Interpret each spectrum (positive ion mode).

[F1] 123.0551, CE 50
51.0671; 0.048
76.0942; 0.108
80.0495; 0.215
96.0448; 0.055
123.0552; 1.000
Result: [M+H]+ of C6H6N2O; a weak lead is Isonicotinamide, NC(=O)c1ccncc1 or something close to it. (p = 0.53). Retention time: 10.6 min.
Chance of each structure for C6H6N2O [M+H]+: 0.30 Nicotinamide, NC(=O)c1cccnc1; 0.30 Isonicotinamide, NC(=O)c1ccncc1; 0.03 4H-pyrrolo[1,2-e][1,2,5]oxadiazine, C1=NOc2cccn2C1; 0.37 not listed
Peak assignments: 80.0495 = C5H6N+ (HNCO lost); 96.0448 = C5H6NO+ (HCN lost); 123.0552 = C6H7N2O+ precursor

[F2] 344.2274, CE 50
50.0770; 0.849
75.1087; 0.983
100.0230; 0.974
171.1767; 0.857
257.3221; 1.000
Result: Ion formula probably C14H34NO8+. This scan alone may not settle the call. Some main peaks are unassigned, so the spectrum may be mixed. The spectrum may be mixed. Retention time: 10.6 min.

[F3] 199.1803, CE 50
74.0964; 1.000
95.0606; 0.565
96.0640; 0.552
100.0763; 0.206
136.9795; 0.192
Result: Likely formula C11H22N2O ([M+H]+, ion C11H23N2O+). (p = 0.87) The spectrum may be mixed. Retention time: 10.7 min.
Peak assignments: 74.0964 = C4H12N+; 95.0606 = C5H7N2+; 100.0763 = C5H10NO+ (C6H13N lost)

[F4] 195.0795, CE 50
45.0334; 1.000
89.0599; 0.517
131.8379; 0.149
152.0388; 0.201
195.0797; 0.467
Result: Likely formula C6H14N2O3S ([M+H]+, ion C6H15N2O3S+). (p = 0.71) The spectrum may be mixed. Retention time: 10.6 min.
Chance of each structure for C6H14N2O3S [M+H]+: 0.48 2-piperazin-1-ylethanesulfonic acid, O=S(=O)(O)CCN1CCNCC1; 0.52 not listed
Peak assignments: 45.0334 = C2H5O+; 89.0599 = C4H9O2+; 195.0797 = C6H15N2O3S+ precursor

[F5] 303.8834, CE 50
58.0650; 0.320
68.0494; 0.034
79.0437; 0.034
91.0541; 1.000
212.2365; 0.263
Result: Low-mass fragments fit 91.0541 C7H7+, 58.0650 C3H8N+. The spectrum may be mixed. Retention time: 10.7 min.

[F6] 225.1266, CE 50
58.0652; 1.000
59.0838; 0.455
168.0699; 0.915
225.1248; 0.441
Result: Composition C8H21N2O3S+; not identified further. This scan alone may not settle the call. Retention time: 10.7 min.

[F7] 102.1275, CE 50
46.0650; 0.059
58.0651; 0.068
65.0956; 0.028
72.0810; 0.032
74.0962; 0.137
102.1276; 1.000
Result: Likely Triethylamine, CCN(CC)CC (C6H15N, [M+H]+). Likely class: Organonitrogen compounds. (p = 0.70). Retention time: 10.7 min.
Chance of each structure for C6H15N [M+H]+: 0.70 Triethylamine, CCN(CC)CC; 0.30 not listed
Peak assignments: 46.0650 = C2H8N+ (C4H8 lost); 58.0651 = C3H8N+ (C3H8 lost); 72.0810 = C4H10N+ (C2H6 lost); 74.0962 = C4H12N+ (C2H4 lost); 102.1276 = C6H16N+ precursor

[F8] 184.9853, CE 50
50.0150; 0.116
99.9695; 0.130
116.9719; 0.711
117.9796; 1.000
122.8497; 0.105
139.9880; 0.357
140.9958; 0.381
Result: Reads as inorganic or metal-containing ion. (p = 0.80). Retention time: 10.6 min.

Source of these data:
Organism: Homo sapiens (uninfected)
Mass spectrometer: Thermo Orbitrap Exploris 240
Sample: dose: 41 µM; time: 8 h; material: red blood cells; health: uninfected; chromatography: HILIC; Atlantis Premier BEH Z-HILIC (100 x 2.1mm, 1.7um)
Title: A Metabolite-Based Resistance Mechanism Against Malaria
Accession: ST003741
